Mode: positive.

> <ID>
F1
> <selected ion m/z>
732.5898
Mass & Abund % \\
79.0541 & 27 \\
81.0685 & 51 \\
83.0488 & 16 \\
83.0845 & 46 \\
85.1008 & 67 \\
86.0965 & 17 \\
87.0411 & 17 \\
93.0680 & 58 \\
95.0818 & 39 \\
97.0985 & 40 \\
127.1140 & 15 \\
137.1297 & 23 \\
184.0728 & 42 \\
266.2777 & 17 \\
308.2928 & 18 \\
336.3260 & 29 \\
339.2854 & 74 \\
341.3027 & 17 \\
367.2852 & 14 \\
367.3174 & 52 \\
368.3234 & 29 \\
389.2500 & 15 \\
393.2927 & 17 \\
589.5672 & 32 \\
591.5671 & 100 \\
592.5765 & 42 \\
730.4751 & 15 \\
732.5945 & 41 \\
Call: Tentative composition C41H83NO7P+. Class: Glycerophospholipids. Retention time: 8.3 min.
Peaks: 79.0541: C6H7+; 81.0685: C6H9+; 83.0488: C5H7O+; 83.0845: C6H11+; 85.1008: C6H13+; 93.0680: C7H9+; 308.2928: C20H38NO+; 336.3260: C22H42NO+; 339.2854: C21H39O3+; 341.3027: C21H41O3+; 367.3174: C23H43O3+; 589.5672: C36H78O3P+ (loss of C5H5NO4); 591.5671: C39H75O3+ (loss of C2H8NO4P); 732.5945: C41H83NO7P+ (precursor)

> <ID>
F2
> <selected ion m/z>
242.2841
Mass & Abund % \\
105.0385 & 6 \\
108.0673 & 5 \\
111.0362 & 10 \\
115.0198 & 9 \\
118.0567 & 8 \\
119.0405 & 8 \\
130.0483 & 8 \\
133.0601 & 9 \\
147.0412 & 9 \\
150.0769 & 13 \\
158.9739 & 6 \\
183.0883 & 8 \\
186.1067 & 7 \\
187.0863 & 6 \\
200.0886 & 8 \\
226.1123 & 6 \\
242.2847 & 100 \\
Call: Tentative composition C16H36N+. A better scan would help confirm this. Retention time: 8.2 min.

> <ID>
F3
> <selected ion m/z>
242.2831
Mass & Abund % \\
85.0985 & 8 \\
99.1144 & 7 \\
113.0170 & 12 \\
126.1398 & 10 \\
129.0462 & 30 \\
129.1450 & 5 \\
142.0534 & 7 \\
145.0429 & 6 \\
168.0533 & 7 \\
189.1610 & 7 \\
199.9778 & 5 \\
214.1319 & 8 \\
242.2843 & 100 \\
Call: Tentative composition C16H36N+. A better scan would help confirm this. Retention time: 8.2 min.

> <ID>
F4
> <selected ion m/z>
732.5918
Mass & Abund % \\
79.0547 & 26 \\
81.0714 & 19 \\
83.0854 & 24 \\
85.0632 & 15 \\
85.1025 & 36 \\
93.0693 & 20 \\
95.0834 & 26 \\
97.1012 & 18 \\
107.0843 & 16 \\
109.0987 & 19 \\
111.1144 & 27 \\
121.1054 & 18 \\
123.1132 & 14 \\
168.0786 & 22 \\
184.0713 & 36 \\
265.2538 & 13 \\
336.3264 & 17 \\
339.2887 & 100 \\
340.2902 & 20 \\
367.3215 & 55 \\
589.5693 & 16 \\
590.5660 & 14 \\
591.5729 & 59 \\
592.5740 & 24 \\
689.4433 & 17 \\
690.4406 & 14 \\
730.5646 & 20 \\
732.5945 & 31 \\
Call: Tentative composition C41H83NO7P+. Class: Glycerophospholipids. Retention time: 8.3 min.
Peaks: 79.0547: C6H7+; 83.0854: C6H11+; 85.0632: C5H9O+; 93.0693: C7H9+; 95.0834: C7H11+; 97.1012: C7H13+; 107.0843: C8H11+; 336.3264: C22H42NO+; 339.2887: C21H39O3+; 589.5693: C36H78O3P+ (loss of C5H5NO4); 590.5660: C35H77NO3P+ (loss of C6H6O4); 591.5729: C39H75O3+ (loss of C2H8NO4P); 732.5945: C41H83NO7P+ (precursor)

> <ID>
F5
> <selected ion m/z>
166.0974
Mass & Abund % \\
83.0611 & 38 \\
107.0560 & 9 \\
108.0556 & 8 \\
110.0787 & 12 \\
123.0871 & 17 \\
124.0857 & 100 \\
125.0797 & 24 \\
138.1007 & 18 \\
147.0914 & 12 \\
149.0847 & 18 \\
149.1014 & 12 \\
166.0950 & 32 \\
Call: Likely formula C8H11N3O ([M+H]+, ion C8H12N3O+). A better scan would help confirm this. Retention time: 8.3 min.
Peaks: 83.0611: C4H7N2+ (loss of C4H5NO); 108.0556: C5H6N3+ (loss of C3H6O); 124.0857: C6H10N3+ (loss of C2H2O); 138.1007: C7H12N3+ (loss of CO); 166.0950: C8H12N3O+ (precursor)
Chance of each structure for C8H11N3O [M+H]+: N-(2,5-dimethylpyrimidin-4-yl)acetamide, CC(=O)Nc1nc(C)ncc1C (in silico) (0.07); CC(=O)Nc1cnc(C)nc1C (in silico) (0.03); CC(=O)Nc1nc(C)cnc1C (in silico) (0.03); not listed (0.87)

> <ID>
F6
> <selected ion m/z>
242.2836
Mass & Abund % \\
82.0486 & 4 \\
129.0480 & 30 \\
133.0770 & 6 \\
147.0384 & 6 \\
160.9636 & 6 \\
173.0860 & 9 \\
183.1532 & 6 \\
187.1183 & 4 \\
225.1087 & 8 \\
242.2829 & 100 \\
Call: Tentative composition C16H36N+. Retention time: 8.3 min.

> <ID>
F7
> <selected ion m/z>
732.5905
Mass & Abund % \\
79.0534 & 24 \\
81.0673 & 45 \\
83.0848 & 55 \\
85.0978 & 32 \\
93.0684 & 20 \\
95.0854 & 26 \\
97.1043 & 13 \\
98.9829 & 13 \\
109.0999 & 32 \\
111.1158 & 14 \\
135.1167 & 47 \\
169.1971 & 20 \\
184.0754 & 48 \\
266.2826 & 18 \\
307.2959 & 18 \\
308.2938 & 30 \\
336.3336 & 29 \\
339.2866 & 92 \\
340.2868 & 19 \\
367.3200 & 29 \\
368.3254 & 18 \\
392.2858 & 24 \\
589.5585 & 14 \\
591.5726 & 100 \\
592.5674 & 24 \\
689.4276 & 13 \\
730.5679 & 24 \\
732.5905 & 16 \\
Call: Tentative composition C41H83NO7P+. Retention time: 8.2 min.
Peaks: 79.0534: C6H7+; 83.0848: C6H11+; 93.0684: C7H9+; 95.0854: C7H11+; 98.9829: H4O4P+; 109.0999: C8H13+; 111.1158: C8H15+; 135.1167: C10H15+; 266.2826: C18H36N+; 307.2959: C21H39O+; 308.2938: C20H38NO+; 339.2866: C21H39O3+; 367.3200: C23H43O3+; 591.5726: C39H75O3+ (loss of C2H8NO4P); 732.5905: C41H83NO7P+ (precursor)

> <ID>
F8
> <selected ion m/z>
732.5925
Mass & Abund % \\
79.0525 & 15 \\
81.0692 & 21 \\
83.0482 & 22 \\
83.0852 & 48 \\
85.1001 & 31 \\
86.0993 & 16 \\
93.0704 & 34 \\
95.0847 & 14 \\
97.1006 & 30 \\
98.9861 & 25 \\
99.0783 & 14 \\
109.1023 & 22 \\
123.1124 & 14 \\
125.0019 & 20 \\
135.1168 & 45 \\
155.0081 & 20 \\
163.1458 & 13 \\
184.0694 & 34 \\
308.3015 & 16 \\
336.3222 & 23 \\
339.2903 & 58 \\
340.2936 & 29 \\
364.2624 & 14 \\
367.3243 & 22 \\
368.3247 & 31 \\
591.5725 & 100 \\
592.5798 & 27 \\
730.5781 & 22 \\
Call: The ion is C41H83NO7P+. A better scan would help confirm this. Retention time: 8.2 min.
Peaks: 79.0525: C6H7+; 81.0692: C6H9+; 83.0482: C5H7O+; 83.0852: C6H11+; 85.1001: C6H13+; 93.0704: C7H9+; 95.0847: C7H11+; 97.1006: C7H13+; 99.0783: C6H11O+; 135.1168: C10H15+; 155.0081: C3H8O5P+; 163.1458: C12H19+; 336.3222: C22H42NO+; 591.5725: C39H75O3+ (loss of C2H8NO4P)

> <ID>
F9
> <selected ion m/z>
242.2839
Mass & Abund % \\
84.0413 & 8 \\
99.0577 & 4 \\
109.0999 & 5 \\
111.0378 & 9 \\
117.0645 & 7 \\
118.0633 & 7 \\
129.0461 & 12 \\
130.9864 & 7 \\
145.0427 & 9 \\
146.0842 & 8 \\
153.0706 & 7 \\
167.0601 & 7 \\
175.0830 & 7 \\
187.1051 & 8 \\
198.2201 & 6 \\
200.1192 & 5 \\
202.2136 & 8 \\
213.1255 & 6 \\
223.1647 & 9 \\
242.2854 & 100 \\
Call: The ion is C16H36N+. A better scan would help confirm this. Retention time: 8.2 min.

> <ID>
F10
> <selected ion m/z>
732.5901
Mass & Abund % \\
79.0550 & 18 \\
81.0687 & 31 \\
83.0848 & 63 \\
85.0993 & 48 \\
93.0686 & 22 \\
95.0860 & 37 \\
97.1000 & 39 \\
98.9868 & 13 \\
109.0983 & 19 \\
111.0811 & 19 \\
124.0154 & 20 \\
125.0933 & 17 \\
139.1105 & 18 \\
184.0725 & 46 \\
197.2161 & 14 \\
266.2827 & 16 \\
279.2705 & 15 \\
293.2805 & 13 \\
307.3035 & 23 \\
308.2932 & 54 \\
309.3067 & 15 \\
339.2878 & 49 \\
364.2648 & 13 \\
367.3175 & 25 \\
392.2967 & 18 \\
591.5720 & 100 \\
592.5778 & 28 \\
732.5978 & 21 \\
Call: Tentative composition C41H83NO7P+. Class: Glycerophospholipids. Retention time: 8.1 min.
Peaks: 79.0550: C6H7+; 81.0687: C6H9+; 83.0848: C6H11+; 85.0993: C6H13+; 93.0686: C7H9+; 95.0860: C7H11+; 97.1000: C7H13+; 111.0811: C7H11O+; 124.0154: C2H7NO3P+; 139.1105: C9H15O+; 266.2827: C18H36N+; 293.2805: C20H37O+; 308.2932: C20H38NO+; 339.2878: C21H39O3+; 367.3175: C23H43O3+; 591.5720: C39H75O3+ (loss of C2H8NO4P)

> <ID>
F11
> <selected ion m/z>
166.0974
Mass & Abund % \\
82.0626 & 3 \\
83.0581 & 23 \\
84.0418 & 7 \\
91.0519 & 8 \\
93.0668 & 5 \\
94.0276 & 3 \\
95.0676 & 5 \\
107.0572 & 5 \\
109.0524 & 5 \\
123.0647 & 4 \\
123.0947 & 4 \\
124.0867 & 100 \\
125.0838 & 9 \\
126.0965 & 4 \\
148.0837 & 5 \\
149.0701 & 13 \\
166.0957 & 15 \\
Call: Likely formula C8H11N3O ([M+H]+, ion C8H12N3O+). A better scan would help confirm this. Retention time: 8.4 min.
Peaks: 124.0867: C6H10N3+ (loss of C2H2O); 149.0701: C8H9N2O+ (loss of NH3); 166.0957: C8H12N3O+ (precursor)

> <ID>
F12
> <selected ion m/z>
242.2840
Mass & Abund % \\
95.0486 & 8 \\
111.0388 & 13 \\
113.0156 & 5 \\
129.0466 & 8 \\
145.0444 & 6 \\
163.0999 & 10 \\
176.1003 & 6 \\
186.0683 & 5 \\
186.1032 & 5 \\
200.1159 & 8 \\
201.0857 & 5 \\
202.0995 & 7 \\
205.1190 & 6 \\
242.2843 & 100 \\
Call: Tentative composition C16H36N+. Retention time: 8.1 min.

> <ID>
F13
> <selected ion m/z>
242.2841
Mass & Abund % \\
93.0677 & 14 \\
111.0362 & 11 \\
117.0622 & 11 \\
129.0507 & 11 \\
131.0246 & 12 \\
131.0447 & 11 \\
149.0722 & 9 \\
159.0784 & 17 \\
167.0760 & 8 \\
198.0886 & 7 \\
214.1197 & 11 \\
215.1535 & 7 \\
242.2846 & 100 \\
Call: Tentative composition C16H36N+. A better scan would help confirm this. Retention time: 8.2 min.

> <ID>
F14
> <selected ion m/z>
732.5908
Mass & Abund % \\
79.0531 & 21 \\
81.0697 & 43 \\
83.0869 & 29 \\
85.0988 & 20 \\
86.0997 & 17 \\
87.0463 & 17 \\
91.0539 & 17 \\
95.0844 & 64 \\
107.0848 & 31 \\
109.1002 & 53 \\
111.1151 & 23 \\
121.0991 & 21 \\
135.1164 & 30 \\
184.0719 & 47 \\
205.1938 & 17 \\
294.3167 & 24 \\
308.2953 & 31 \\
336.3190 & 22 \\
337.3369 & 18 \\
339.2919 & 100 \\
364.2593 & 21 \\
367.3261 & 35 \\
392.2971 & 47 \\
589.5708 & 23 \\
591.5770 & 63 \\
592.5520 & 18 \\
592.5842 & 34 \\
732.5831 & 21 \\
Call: Tentative composition C41H83NO7P+. Class: Glycerophospholipids. Retention time: 8.3 min.
Peaks: 79.0531: C6H7+; 81.0697: C6H9+; 91.0539: C7H7+; 95.0844: C7H11+; 107.0848: C8H11+; 109.1002: C8H13+; 111.1151: C8H15+; 121.0991: C9H13+; 135.1164: C10H15+; 205.1938: C15H25+; 294.3167: C20H40N+; 308.2953: C20H38NO+; 589.5708: C36H78O3P+ (loss of C5H5NO4); 732.5831: C41H83NO7P+ (precursor)

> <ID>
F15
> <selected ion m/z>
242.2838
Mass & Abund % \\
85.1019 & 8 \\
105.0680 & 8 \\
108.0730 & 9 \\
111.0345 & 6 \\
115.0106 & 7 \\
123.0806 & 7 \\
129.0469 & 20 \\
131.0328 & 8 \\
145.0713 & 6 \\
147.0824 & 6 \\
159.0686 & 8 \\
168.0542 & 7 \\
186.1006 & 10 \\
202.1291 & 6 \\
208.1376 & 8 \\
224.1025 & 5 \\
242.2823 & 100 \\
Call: Tentative composition C16H36N+. Retention time: 8.1 min.

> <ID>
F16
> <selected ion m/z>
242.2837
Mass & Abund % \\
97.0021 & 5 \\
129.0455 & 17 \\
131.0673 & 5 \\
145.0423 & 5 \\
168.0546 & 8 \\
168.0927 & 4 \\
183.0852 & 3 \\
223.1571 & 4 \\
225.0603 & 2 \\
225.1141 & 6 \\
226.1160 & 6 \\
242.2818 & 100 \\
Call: Tentative composition C16H36N+. Retention time: 8.3 min.

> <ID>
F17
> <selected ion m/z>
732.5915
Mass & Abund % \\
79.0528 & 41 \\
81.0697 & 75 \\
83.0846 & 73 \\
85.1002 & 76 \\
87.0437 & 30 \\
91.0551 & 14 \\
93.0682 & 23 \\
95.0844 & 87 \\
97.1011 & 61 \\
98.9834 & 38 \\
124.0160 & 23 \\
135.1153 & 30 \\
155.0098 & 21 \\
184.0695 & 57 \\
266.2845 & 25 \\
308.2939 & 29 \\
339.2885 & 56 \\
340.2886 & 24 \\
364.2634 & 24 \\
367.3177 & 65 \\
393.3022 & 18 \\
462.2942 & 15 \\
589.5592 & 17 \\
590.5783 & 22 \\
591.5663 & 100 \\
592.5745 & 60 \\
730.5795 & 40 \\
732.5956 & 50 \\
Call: Tentative composition C41H83NO7P+. Retention time: 8.1 min.
Peaks: 79.0528: C6H7+; 81.0697: C6H9+; 83.0846: C6H11+; 85.1002: C6H13+; 87.0437: C4H7O2+; 91.0551: C7H7+; 93.0682: C7H9+; 95.0844: C7H11+; 97.1011: C7H13+; 98.9834: H4O4P+; 135.1153: C10H15+; 155.0098: C3H8O5P+; 266.2845: C18H36N+; 308.2939: C20H38NO+; 339.2885: C21H39O3+; 364.2634: C25H34NO+; 367.3177: C23H43O3+; 462.2942: C23H45NO6P+; 589.5592: C36H78O3P+ (loss of C5H5NO4); 591.5663: C39H75O3+ (loss of C2H8NO4P)

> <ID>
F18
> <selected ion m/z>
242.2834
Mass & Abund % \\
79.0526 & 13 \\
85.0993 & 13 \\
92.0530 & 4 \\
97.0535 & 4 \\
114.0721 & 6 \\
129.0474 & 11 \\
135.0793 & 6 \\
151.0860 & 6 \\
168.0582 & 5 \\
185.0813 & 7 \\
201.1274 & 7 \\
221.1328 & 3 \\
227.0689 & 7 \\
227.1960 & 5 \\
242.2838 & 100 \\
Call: Tentative composition C16H36N+. Retention time: 8.3 min.

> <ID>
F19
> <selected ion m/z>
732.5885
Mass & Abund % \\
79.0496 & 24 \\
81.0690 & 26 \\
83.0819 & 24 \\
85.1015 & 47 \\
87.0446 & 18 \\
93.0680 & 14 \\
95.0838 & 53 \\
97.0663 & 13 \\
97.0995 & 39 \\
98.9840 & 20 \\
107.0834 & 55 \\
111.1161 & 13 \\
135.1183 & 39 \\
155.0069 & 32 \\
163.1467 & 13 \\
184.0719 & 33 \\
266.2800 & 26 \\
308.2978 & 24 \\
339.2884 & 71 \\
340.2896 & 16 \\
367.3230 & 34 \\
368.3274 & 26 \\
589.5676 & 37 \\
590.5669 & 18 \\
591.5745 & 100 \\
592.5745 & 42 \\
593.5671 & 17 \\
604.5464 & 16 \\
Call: Tentative composition C41H83NO7P+. Class: Glycerophospholipids. Retention time: 8.3 min.
Peaks: 81.0690: C6H9+; 85.1015: C6H13+; 87.0446: C4H7O2+; 93.0680: C7H9+; 95.0838: C7H11+; 97.0995: C7H13+; 98.9840: H4O4P+; 107.0834: C8H11+; 111.1161: C8H15+; 163.1467: C12H19+; 266.2800: C18H36N+; 339.2884: C21H39O3+; 368.3274: C26H42N+; 589.5676: C36H78O3P+ (loss of C5H5NO4)

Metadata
Organisms in the study include: Mus musculus, Trypanosoma cruzi
Acquired on: maXis
Study: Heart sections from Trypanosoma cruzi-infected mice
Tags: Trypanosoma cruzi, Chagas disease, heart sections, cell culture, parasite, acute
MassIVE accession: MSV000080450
